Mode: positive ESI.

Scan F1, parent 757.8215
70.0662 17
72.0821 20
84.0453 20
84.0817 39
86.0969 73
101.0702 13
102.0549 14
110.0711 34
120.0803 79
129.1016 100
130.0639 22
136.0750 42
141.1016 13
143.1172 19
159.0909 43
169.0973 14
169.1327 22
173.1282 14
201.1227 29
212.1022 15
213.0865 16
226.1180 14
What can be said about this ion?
Fragments with one fitting formula: 173.1282 C8H17N2O2+, 159.0909 C10H11N2+, 143.1172 C7H15N2O+, 141.1016 C7H13N2O+, 129.1016 C6H13N2O+, 120.0803 C8H10N+, 110.0711 C5H8N3+, 102.0549 C4H8NO2+, 101.0702 C4H9N2O+. Possible markers: 159.0909 (tryptophan immonium), 120.0803 (phenylalanine immonium), 110.0711 (histidine immonium). Observed at 297 s.

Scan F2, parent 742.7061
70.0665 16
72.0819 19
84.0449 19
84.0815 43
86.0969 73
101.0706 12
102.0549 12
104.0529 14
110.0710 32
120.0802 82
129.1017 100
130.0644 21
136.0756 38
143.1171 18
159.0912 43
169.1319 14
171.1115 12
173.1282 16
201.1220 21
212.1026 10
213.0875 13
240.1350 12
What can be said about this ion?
Fragments with one fitting formula: 173.1282 C8H17N2O2+, 159.0912 C10H11N2+, 136.0756 C8H10NO+, 130.0644 C9H8N+, 129.1017 C6H13N2O+, 120.0802 C8H10N+, 110.0710 C5H8N3+, 102.0549 C4H8NO2+, 101.0706 C4H9N2O+. Possible markers: 159.0912 (tryptophan immonium), 136.0756 (tyrosine immonium), 130.0644 (indole methylene). Observed at 296 s.

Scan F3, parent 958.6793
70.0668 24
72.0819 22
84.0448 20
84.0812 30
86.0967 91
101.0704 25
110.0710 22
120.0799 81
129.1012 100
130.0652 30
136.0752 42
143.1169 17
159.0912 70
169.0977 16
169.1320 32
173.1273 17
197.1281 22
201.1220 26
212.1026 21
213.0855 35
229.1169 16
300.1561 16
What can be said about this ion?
Fragments with one fitting formula: 159.0912 C10H11N2+, 136.0752 C8H10NO+, 130.0652 C9H8N+, 120.0799 C8H10N+, 110.0710 C5H8N3+, 101.0704 C4H9N2O+, 86.0967 C5H12N+, 84.0448 C4H6NO+. Possible markers: 159.0912 (tryptophan immonium), 136.0752 (tyrosine immonium), 130.0652 (indole methylene). Observed at 296 s.

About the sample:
Species: Rattus sp.
Mass spectrometer: maXis
Preparation in this study: C18 reversed-phase UHPLC with Bruker maXis Impact, positive polarity LC-MS/MS.
Extract: dilution 1X
Material: pelvic floor muscle
Data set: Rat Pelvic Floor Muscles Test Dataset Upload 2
Tags: rat, pelvic floor muscles, pregnancy
Accession: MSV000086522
